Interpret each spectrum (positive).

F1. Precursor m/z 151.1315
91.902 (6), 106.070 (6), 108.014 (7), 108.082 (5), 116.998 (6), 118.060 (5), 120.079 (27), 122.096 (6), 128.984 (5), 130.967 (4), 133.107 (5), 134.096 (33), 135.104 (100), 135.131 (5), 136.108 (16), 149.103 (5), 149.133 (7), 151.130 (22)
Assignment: No formula scored well. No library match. It comes off at 3.7 min.

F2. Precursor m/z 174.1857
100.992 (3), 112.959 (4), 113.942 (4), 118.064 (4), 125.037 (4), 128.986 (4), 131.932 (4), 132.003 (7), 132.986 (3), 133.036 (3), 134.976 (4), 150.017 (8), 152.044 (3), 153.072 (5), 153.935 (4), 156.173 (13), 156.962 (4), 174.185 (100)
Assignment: Tentative composition C10H24NO+. A better scan would help confirm this. It comes off at 4.4 min.

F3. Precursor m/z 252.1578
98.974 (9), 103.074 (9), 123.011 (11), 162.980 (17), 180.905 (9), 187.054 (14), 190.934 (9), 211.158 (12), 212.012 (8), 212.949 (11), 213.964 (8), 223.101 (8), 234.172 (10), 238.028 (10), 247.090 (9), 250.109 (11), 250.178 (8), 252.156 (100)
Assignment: Composition C12H23NNaO3+; not identified further. This ion alone may not settle the call. It comes off at 5.5 min.

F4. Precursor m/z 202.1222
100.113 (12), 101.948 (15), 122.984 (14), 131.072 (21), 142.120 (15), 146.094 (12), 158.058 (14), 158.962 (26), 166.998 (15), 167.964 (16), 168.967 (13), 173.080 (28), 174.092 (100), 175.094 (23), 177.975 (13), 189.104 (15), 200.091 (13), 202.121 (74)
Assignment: Composition C13H16NO+; not identified further. A better scan would help confirm this. Some main peaks are unassigned, so the spectrum may be mixed. It comes off at 3.8 min.

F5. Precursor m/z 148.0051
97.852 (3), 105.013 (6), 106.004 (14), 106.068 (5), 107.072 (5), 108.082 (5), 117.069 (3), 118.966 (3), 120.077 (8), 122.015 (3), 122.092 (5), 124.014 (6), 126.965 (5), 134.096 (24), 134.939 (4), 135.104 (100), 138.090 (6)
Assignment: Tentative composition C2H7NNaO3S+. Some main peaks are unassigned, so the spectrum may be mixed. It comes off at 6.2 min.

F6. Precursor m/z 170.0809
106.066 (10, C7H8N+), 110.975 (11), 111.981 (10), 122.002 (10), 129.976 (10), 134.060 (58, C8H8NO+), 135.061 (11), 138.055 (12, C7H8NO2+), 142.007 (11), 146.998 (10), 148.975 (9), 152.027 (12), 152.069 (100, C8H10NO2+), 153.073 (15), 154.038 (12), 157.069 (12), 168.060 (9), 170.077 (31)
Assignment: Likely formula C8H11NO3 ([M+H]+, ion C8H12NO3+). It comes off at 0.4 min.
Chance of each structure for C8H11NO3 [M+H]+: pyridoxine, Cc1ncc(CO)c(CO)c1O (24%); 2,5-bis(hydroxymethyl)-4-methylpyridin-3-ol, Cc1c(CO)cnc(CO)c1O (4%); something else (72%)

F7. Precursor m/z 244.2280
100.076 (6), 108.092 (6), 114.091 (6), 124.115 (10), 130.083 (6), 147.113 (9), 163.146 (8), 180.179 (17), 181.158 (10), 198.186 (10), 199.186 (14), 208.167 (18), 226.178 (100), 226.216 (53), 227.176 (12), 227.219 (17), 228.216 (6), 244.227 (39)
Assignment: Tentative composition C14H30NO2+. Some main peaks are unassigned, so the spectrum may be mixed. It comes off at 6.1 min.

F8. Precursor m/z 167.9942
90.034 (3, C6H4N+), 108.006 (3), 109.010 (8, C6H5S+), 110.017 (5), 124.021 (13, C6H6NS+), 125.019 (6), 126.018 (3), 127.998 (3), 128.983 (3, C5H5S2+), 135.012 (32), 136.019 (15, C7H6NS+), 137.018 (4), 140.113 (3), 140.983 (3, C6H5S2+), 142.978 (3), 143.995 (3), 156.001 (3), 167.993 (100, C7H6NS2+ (precursor))
Assignment: [M+H]+ of C7H5NS2, probably 2-Mercaptobenzothiazole, Sc1nc2ccccc2s1. Likely class: Benzothiazoles. It comes off at 5.0 min.
Chance of each structure for C7H5NS2 [M+H]+: 2-Mercaptobenzothiazole, Sc1nc2ccccc2s1 (87%); something else (13%)

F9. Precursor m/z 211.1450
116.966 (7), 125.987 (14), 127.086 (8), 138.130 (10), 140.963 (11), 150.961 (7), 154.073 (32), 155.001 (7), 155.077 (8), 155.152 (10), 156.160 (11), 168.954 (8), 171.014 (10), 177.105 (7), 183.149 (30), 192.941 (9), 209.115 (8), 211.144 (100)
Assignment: [M+H]+ of C11H18N2O2; a weak lead is Cyclo(proline-leucine), CC(C)CC1NC(=O)C2CCCN2C1=O or something close to it. It comes off at 3.1 min.

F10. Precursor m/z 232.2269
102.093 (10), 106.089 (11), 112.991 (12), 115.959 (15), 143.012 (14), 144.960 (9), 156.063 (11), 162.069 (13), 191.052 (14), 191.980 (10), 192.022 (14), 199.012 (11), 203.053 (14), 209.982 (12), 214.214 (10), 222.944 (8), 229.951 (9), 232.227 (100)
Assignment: Composition C13H30NO2+; not identified further. A better scan would help confirm this. Some main peaks are unassigned, so the spectrum may be mixed. It comes off at 5.2 min.

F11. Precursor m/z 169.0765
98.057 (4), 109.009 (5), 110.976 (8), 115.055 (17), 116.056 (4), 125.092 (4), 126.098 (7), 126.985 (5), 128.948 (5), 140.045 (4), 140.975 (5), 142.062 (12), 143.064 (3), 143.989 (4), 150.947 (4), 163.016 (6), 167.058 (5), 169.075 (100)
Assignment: Likely formula C11H8N2 ([M+H]+, ion C11H9N2+). It comes off at 3.0 min.

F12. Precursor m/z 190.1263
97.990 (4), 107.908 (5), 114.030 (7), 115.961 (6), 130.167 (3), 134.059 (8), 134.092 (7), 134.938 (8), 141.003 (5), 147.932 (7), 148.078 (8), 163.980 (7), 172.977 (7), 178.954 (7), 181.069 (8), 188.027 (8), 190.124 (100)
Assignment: Tentative composition C9H20NOS+. A better scan would help confirm this. It comes off at 5.4 min.

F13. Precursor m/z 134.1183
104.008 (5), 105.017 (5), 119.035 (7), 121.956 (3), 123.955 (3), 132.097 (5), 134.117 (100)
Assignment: Tentative composition C6H16NO2+. It comes off at 0.3 min.

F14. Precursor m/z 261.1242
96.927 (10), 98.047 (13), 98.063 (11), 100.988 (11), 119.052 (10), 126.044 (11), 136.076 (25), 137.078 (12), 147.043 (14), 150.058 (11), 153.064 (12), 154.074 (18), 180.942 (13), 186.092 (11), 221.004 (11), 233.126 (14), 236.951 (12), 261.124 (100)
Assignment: Tentative composition C14H17N2O3+. It comes off at 2.0 min.

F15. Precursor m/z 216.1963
100.075 (6, C5H10NO+), 100.988 (5), 101.082 (7), 105.029 (5), 112.991 (4), 118.088 (7), 168.174 (5, C11H22N+), 168.995 (6), 172.132 (6, C9H18NO2+), 174.990 (7), 182.112 (8), 188.975 (5), 193.005 (6), 195.137 (6), 198.185 (100, C12H24NO+), 199.189 (11), 200.194 (5), 216.194 (62, C12H26NO2+ (precursor))
Assignment: Tentative composition C12H26NO2+. It comes off at 4.6 min.

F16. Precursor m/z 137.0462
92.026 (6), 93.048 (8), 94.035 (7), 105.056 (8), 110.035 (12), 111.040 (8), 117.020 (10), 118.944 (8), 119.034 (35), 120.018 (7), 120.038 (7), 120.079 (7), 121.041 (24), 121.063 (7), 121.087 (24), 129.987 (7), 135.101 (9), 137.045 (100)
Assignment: Likely formula C5H4N4O ([M+H]+, ion C5H5N4O+). It comes off at 0.4 min.

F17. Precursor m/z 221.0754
104.051 (4, C7H6N+), 106.062 (4), 109.010 (10, C6H5S+), 110.014 (4), 118.069 (4), 124.022 (10, C6H6NS+), 134.999 (5), 136.021 (12, C7H6NS+ (*c1nc2ccccc2s1)), 137.025 (7), 150.036 (22, C8H8NS+), 175.014 (4), 177.046 (50, C9H9N2S+), 178.046 (5), 187.030 (5, C10H7N2S+), 196.086 (4), 198.967 (5), 203.063 (7, C11H11N2S+), 221.074 (100, C11H13N2OS+ (precursor))
Assignment: [M+H]+ of C11H12N2OS, probably 2-(4-Morpholinyl)benzothiazole, c1ccc2sc(N3CCOCC3)nc2c1. Likely class: Benzothiazoles. It comes off at 5.2 min.
Chance of each structure for C11H12N2OS [M+H]+: 2-(4-Morpholinyl)benzothiazole, c1ccc2sc(N3CCOCC3)nc2c1 (88%); something else (12%)

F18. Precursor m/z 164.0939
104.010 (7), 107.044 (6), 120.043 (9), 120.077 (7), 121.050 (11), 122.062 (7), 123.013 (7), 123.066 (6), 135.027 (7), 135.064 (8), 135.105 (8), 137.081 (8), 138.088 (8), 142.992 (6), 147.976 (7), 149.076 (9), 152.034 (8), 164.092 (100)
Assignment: Composition C7H10N5+; not identified further. It comes off at 0.6 min.

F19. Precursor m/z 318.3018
102.093 (3), 103.060 (2), 125.951 (2), 125.987 (2), 129.953 (2), 132.098 (2), 177.130 (2), 186.908 (3), 195.112 (2), 236.951 (3), 256.263 (26, C16H34NO+), 257.268 (6), 258.276 (2, C16H36NO+), 265.137 (2), 292.121 (2), 300.290 (3, C18H38NO2+), 301.212 (2), 318.299 (100, C18H40NO3+ (precursor))
Assignment: Tentative composition C18H40NO3+. It comes off at 7.1 min.

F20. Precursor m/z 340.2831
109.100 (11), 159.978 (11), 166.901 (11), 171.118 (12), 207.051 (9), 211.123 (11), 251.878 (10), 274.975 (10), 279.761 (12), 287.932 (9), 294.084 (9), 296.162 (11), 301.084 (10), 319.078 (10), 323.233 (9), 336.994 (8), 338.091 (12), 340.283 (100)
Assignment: Tentative composition C18H39NNaO3+. This ion alone may not settle the call. It comes off at 7.1 min.

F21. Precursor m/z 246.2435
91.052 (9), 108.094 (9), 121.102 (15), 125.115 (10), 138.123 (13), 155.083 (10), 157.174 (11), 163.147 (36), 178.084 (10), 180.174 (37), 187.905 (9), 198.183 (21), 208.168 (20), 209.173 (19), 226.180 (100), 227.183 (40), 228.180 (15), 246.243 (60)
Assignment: No formula scored well. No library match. It comes off at 6.1 min.

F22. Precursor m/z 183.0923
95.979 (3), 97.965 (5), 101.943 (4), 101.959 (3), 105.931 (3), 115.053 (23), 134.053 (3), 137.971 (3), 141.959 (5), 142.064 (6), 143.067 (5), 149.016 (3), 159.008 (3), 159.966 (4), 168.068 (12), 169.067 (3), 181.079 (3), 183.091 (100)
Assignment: Likely formula C12H10N2 ([M+H]+, ion C12H11N2+). It comes off at 3.4 min.

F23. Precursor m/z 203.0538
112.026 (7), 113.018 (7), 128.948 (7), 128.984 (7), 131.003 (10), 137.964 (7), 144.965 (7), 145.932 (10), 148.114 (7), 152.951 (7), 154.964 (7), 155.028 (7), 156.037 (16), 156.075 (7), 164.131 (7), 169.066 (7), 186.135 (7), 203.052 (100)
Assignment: Mass differences fit H2S to 169.066. No formula scored well. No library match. It comes off at 0.3 min.

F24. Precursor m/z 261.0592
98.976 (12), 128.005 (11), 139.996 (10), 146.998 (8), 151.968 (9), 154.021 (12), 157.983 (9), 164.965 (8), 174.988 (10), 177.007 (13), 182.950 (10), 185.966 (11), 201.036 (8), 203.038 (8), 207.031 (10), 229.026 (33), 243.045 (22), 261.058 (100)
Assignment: Mass differences fit H2O to 243.045, C2H4O2 to 201.036. No formula scored well. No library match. It comes off at 0.3 min.

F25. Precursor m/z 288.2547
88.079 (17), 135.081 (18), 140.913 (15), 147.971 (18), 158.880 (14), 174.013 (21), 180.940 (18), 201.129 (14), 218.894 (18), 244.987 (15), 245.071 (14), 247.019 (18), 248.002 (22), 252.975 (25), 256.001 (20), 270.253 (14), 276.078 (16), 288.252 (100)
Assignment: Tentative composition C16H34NO3+. A better scan would help confirm this. Some main peaks are unassigned, so the spectrum may be mixed. It comes off at 7.1 min.

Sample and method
Organism: Streptococcus gordonii
MS platform: maXis
This injection: material: biofilm extract
Project: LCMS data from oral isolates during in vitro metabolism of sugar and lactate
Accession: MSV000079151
